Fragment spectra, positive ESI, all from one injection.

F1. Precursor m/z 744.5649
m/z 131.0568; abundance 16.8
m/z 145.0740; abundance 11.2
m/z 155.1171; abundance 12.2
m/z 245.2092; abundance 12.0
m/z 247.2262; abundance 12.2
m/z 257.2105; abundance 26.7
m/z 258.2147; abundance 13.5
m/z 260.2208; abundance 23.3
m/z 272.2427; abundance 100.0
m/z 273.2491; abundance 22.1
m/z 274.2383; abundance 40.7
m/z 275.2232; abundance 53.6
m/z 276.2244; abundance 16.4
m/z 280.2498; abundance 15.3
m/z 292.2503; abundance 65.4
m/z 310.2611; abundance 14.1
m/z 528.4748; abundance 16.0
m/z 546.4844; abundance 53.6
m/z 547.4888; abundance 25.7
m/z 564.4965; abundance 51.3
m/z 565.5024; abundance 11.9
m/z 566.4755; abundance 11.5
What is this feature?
Best ion formula, uncertain: C41H78NO10+. It comes off at 6.3 min.

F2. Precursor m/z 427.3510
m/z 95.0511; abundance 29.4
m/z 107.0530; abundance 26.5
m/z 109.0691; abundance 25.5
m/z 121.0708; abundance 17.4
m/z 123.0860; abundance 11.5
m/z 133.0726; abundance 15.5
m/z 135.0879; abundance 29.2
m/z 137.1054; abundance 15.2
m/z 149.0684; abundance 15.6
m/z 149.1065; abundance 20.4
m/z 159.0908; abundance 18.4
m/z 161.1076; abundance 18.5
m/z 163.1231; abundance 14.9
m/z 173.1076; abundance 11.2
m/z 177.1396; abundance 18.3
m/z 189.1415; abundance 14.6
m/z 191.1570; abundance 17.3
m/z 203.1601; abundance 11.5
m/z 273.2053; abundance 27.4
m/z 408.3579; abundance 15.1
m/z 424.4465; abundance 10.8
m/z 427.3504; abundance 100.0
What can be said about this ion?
Small ions: 173.1076 C11H13N2+, 163.1231 C10H15N2+, 161.1076 C10H13N2+. Formula: undetermined. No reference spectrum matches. It comes off at 6.5 min.

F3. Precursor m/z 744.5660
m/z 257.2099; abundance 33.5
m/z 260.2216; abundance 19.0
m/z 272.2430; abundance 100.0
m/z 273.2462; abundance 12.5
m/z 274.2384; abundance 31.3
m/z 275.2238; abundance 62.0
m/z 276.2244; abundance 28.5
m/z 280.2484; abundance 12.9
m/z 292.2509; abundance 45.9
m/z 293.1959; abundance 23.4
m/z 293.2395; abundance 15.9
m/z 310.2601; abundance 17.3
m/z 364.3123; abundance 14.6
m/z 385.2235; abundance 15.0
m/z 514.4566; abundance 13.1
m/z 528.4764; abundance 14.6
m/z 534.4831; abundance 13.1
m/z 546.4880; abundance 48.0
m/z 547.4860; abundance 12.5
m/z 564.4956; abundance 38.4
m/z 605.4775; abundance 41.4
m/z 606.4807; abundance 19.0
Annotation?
Best ion formula, uncertain: C41H78NO10+. It comes off at 6.4 min.

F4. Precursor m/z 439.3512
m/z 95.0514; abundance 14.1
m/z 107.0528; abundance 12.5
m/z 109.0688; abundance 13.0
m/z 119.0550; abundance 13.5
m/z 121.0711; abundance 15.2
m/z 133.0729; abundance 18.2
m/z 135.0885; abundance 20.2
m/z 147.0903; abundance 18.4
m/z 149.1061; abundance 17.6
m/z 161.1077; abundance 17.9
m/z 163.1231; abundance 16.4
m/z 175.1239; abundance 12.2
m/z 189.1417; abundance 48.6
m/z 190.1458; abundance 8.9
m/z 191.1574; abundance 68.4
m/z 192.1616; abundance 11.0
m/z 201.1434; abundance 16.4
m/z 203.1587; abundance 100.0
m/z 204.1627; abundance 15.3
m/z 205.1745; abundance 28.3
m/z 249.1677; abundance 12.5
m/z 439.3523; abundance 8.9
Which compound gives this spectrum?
Small ions: 163.1231 C10H15N2+, 161.1077 C10H13N2+. Formula: undetermined. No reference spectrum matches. It comes off at 5.9 min.

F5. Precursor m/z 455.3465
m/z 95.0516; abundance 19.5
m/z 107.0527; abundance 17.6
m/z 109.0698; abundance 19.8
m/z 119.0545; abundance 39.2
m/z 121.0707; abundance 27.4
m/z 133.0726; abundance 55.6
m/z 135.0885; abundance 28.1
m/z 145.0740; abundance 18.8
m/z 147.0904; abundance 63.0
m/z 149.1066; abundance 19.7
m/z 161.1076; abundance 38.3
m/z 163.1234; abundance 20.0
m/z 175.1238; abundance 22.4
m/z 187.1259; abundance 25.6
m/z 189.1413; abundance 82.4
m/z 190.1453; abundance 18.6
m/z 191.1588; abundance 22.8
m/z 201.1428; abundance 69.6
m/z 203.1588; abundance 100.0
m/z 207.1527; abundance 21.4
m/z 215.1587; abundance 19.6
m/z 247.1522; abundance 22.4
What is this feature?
Small ions: 163.1234 C10H15N2+, 161.1076 C10H13N2+. Formula: undetermined. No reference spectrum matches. It comes off at 5.8 min.

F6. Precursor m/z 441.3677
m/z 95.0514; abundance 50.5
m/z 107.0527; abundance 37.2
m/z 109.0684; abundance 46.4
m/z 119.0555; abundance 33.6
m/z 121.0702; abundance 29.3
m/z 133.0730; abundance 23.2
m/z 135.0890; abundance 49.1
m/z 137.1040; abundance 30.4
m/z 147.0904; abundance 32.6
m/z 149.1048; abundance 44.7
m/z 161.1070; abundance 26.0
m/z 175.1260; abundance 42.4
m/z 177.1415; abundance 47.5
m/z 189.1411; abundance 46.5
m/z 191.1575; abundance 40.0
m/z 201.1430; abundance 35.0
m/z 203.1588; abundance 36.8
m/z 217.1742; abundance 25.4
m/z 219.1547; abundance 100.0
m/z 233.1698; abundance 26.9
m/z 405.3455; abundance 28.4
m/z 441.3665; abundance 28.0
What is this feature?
Mass differences fit 2 H2O to 405.3455. Small ions: 161.1070 C10H13N2+. Formula: undetermined. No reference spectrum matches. It comes off at 6.3 min.

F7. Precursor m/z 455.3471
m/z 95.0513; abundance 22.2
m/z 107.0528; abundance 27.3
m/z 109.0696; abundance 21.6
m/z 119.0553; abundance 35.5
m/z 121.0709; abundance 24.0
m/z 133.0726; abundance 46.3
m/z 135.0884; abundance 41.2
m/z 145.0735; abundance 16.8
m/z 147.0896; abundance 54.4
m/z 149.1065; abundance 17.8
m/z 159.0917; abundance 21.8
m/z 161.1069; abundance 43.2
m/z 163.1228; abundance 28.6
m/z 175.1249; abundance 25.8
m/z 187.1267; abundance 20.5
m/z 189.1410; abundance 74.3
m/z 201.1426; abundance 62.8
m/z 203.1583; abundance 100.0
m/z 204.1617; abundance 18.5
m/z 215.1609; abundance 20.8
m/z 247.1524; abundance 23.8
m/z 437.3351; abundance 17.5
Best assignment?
Mass differences fit H2O to 437.3351. Small ions: 163.1228 C10H15N2+, 161.1069 C10H13N2+, 159.0917 C10H11N2+. Possible markers: 159.0917 (tryptophan immonium). Formula: undetermined. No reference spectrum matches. It comes off at 5.8 min.

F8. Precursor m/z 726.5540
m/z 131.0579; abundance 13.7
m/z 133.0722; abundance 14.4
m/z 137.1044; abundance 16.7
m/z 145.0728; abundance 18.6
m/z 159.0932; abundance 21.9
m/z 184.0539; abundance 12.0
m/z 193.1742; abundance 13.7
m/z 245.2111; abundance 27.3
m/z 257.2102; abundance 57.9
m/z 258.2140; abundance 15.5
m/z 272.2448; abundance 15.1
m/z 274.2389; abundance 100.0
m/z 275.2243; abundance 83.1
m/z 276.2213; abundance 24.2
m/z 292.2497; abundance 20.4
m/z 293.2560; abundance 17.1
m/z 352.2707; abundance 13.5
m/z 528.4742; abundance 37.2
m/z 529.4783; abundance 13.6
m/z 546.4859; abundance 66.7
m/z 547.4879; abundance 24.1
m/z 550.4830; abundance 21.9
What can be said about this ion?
Formula: undetermined. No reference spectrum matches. It comes off at 6.4 min.

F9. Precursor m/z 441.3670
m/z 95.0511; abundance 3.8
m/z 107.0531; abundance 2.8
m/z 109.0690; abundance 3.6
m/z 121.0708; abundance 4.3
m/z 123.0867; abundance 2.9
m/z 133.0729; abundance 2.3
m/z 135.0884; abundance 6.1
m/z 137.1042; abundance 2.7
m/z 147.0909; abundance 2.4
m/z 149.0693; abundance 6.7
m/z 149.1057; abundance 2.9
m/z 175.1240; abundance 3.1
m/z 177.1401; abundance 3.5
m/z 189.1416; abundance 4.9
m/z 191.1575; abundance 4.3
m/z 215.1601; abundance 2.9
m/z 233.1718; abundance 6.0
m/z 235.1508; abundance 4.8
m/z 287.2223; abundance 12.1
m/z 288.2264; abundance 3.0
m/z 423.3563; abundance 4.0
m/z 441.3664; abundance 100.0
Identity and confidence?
Mass differences fit H2O to 423.3563. Formula: undetermined. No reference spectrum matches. It comes off at 6.6 min.

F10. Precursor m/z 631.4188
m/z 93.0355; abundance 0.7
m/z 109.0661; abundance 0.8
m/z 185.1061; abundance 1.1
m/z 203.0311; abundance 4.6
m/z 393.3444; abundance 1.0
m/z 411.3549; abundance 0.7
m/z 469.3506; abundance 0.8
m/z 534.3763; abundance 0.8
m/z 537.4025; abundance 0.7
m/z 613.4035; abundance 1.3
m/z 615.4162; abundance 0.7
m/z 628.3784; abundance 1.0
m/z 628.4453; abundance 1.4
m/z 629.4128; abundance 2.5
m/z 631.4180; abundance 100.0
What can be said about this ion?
Best ion formula, uncertain: C35H60NaO8+. A better scan would help confirm this. It comes off at 6.1 min.

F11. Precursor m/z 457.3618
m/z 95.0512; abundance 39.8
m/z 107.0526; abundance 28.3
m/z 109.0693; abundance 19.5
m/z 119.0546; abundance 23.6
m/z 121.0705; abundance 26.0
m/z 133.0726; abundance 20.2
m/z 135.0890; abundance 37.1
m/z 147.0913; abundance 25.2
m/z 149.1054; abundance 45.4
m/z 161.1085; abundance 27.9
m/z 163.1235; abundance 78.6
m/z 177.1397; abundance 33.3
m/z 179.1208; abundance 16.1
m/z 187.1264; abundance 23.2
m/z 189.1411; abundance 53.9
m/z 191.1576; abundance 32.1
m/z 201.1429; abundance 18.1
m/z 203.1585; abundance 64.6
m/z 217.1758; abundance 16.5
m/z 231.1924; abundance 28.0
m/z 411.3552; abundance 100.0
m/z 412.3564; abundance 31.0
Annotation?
Mass differences fit CH2O2 to 411.3552. Small ions: 147.0913 C9H11N2+. Formula: undetermined. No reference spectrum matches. It comes off at 5.9 min.

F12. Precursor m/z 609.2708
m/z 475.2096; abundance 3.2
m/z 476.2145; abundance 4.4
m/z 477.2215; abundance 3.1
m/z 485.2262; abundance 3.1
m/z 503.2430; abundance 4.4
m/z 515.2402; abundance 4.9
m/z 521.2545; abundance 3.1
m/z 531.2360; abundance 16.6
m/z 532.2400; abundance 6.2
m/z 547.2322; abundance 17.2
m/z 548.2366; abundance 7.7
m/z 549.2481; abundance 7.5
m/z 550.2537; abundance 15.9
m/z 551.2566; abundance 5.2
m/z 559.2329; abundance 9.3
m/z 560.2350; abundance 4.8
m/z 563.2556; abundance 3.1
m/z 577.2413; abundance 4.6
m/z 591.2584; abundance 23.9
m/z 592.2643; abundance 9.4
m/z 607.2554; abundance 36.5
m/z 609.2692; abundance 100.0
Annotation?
Best ion formula, uncertain: C34H41O10+. A better scan would help confirm this. It comes off at 6.0 min.

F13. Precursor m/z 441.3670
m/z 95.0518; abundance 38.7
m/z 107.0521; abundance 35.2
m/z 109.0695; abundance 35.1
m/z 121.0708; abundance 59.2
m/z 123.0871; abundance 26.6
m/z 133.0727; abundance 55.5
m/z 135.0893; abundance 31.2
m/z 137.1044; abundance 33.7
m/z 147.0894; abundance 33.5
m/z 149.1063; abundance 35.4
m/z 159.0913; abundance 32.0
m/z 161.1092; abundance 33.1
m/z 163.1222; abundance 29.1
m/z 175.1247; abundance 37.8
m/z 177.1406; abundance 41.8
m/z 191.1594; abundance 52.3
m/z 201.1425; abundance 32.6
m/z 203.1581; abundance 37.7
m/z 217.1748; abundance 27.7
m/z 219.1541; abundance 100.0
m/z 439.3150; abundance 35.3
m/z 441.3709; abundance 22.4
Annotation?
Small ions: 159.0913 C10H11N2+. Possible markers: 159.0913 (tryptophan immonium). Formula: undetermined. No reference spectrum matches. It comes off at 6.3 min.

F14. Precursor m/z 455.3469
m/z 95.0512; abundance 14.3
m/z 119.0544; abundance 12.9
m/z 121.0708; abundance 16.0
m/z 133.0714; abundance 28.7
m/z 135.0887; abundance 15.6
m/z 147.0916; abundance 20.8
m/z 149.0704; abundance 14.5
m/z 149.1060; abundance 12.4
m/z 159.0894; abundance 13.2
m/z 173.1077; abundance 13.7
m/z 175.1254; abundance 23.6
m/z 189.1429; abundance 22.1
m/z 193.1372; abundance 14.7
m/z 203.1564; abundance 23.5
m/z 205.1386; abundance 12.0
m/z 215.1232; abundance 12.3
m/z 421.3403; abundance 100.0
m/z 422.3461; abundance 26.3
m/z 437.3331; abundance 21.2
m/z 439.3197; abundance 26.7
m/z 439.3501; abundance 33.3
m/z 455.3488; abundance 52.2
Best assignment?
Small ions: 173.1077 C11H13N2+, 147.0916 C9H11N2+. Formula: undetermined. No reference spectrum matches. It comes off at 6.1 min.

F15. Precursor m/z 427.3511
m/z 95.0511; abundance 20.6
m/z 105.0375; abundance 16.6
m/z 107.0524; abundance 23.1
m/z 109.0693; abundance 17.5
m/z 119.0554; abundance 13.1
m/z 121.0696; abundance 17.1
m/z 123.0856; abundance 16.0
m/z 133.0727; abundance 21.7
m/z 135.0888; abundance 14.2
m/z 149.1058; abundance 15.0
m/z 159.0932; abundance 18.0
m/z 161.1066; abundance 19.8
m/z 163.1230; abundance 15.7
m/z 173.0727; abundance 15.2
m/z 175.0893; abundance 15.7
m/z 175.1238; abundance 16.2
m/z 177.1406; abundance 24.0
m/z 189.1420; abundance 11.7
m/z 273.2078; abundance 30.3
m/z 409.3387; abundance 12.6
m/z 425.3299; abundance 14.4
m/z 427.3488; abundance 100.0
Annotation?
Mass differences fit H2O to 409.3387. Small ions: 163.1230 C10H15N2+. Formula: undetermined. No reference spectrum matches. It comes off at 6.6 min.

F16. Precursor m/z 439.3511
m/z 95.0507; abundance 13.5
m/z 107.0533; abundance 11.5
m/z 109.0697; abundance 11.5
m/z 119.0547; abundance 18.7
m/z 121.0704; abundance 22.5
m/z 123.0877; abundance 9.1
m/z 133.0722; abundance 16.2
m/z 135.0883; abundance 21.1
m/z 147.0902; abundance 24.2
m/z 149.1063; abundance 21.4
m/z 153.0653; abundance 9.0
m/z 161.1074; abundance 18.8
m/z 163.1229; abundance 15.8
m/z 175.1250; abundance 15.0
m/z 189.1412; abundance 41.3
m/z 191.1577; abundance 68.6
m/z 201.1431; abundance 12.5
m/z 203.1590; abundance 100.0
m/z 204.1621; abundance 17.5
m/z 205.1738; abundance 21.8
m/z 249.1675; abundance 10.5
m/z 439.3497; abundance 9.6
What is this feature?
Small ions: 163.1229 C10H15N2+, 161.1074 C10H13N2+. Formula: undetermined. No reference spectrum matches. It comes off at 6.0 min.

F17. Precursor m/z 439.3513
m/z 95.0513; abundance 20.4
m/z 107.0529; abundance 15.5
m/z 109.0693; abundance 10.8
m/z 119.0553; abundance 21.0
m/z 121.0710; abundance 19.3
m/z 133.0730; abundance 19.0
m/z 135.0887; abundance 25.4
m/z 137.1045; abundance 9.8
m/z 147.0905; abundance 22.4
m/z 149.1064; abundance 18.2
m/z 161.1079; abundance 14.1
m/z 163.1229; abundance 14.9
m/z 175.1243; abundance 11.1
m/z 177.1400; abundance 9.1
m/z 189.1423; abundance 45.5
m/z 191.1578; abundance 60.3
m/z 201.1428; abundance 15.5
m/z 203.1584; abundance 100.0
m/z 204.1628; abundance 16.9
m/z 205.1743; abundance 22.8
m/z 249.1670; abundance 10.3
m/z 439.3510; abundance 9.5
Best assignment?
Small ions: 163.1229 C10H15N2+. Formula: undetermined. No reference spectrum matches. It comes off at 5.9 min.

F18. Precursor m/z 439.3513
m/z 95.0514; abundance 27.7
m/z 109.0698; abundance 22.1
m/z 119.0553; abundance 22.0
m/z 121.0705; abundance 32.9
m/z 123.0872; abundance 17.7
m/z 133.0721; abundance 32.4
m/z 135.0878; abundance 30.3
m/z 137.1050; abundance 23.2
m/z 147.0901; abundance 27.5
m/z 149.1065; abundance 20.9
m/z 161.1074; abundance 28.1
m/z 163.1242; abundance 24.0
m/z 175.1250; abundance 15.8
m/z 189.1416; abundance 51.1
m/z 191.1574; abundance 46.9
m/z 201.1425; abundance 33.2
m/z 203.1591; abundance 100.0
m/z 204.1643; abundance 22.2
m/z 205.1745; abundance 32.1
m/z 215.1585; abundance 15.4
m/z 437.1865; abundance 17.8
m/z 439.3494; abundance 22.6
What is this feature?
Small ions: 161.1074 C10H13N2+. Formula: undetermined. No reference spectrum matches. It comes off at 5.9 min.

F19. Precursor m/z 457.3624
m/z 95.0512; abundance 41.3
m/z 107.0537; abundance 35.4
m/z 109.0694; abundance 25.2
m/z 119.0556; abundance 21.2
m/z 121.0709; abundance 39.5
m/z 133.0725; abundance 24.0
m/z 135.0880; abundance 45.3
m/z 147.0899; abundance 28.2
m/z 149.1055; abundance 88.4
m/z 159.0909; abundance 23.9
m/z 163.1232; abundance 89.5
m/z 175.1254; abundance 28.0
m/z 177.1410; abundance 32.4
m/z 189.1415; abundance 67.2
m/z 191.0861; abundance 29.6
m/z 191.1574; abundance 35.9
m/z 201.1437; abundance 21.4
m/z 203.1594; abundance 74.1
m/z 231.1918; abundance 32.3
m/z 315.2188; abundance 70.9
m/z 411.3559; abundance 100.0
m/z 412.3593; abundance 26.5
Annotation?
Mass differences fit CH2O2 to 411.3559. Small ions: 163.1232 C10H15N2+. Formula: undetermined. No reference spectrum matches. It comes off at 6.0 min.

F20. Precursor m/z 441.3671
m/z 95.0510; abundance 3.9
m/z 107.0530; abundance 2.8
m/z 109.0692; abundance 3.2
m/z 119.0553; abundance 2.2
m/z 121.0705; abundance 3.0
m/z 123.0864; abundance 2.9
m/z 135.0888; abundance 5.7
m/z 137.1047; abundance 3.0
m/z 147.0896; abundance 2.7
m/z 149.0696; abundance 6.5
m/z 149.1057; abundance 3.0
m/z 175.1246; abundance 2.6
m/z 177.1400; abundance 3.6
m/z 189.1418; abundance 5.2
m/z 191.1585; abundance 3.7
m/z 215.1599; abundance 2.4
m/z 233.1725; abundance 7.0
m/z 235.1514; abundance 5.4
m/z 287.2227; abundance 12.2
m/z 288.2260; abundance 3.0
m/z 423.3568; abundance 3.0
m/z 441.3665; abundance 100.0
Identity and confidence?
Mass differences fit H2O to 423.3568. Formula: undetermined. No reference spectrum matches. It comes off at 6.6 min.

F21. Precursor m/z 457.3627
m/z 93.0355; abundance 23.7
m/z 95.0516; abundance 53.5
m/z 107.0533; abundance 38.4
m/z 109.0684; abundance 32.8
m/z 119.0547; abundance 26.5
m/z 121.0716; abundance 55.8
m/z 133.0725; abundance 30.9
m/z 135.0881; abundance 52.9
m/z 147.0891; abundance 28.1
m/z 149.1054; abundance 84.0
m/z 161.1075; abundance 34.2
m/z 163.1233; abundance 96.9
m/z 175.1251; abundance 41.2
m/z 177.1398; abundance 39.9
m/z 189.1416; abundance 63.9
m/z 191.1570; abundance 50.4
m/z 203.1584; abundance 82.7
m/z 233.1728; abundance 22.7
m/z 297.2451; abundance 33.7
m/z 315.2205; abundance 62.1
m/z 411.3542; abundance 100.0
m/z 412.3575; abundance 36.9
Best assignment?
Small ions: 163.1233 C10H15N2+, 161.1075 C10H13N2+. Formula: undetermined. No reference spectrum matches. It comes off at 5.9 min.

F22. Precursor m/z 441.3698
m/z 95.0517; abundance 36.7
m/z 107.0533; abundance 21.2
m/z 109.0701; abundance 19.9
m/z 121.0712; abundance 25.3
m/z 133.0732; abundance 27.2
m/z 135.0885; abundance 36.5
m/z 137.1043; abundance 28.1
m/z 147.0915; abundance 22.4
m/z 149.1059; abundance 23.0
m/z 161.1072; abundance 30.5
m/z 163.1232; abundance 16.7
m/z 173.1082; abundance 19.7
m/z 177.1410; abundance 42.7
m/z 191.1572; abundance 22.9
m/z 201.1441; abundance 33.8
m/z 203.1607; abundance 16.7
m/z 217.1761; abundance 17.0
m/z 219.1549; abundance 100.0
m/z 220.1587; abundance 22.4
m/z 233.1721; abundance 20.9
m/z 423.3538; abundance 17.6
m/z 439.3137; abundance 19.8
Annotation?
Small ions: 163.1232 C10H15N2+, 161.1072 C10H13N2+, 147.0915 C9H11N2+. Formula: undetermined. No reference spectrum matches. It comes off at 6.3 min.

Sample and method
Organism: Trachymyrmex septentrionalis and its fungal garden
Acquired on: impact HD
Sample metadata: material: fungus garden; extract: dichloromethane:methanol 2:1; latitude and longitude as deposited: 35.86 N, 78.76 W
Title: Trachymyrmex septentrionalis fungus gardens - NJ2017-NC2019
